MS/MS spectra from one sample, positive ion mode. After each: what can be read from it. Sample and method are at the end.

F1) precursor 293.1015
ABUNDANT (over 30%): 205.050 [C11H9O4+ (loss of C4H8O2)], 233.082 [C13H13O4+ (loss of C2H4O2)]
LESS ABUNDANT (5 to 30%): 95.050 [C6H7O+ (loss of C9H10O5)], 109.029 [C6H5O2+ (loss of C9H12O4)], 112.113, 113.071, 141.066, 141.139, 152.071, 168.102, 169.134, 184.074 [C9H12O4+•], 194.118, 197.129, 225.124, 265.155, 275.202
LOW ABUNDANCE (up to 5%): 98.097, 169.050 [C8H9O4+ (loss of C7H8O2)], 206.057
-> Ion C15H17O6+, likely [M+H]+ of C15H16O6; structure open. Confidence 0.73. Observed at 590 s.

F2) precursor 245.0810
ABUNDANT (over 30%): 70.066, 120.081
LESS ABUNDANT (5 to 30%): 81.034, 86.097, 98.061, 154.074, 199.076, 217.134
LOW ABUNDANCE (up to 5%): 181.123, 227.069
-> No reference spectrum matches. Formula: undetermined. Fragments with one fitting formula: 98.061 C5H8NO+, 86.097 C5H12N+, 81.034 C5H5O+, 70.066 C4H8N+. Observed at 590 s.

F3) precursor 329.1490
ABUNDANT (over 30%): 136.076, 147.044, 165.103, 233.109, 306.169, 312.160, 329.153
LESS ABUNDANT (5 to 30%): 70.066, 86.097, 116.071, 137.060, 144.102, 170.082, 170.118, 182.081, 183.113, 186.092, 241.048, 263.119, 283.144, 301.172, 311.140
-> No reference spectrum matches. Formula: undetermined. Losses from the precursor: H2O to 311.140, CH2O2 to 283.144. Fragments with one fitting formula: 170.082 C8H12NO3+, 165.103 C9H13N2O+, 136.076 C8H10NO+, 116.071 C5H10NO2+, 86.097 C5H12N+, 70.066 C4H8N+. Observed at 590 s.

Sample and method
Source given for the study: cereal vinegar sediment (food)
Mass spectrometer: Q Exactive HF-X
Preparation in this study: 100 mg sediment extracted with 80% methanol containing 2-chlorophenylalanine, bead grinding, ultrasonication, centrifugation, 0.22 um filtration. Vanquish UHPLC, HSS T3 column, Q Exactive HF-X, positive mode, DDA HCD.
This injection: material: cereal vinegar sediment; method: positive mode, HSS T3, Q Exactive HF-X; extract: 80% methanol
Dataset: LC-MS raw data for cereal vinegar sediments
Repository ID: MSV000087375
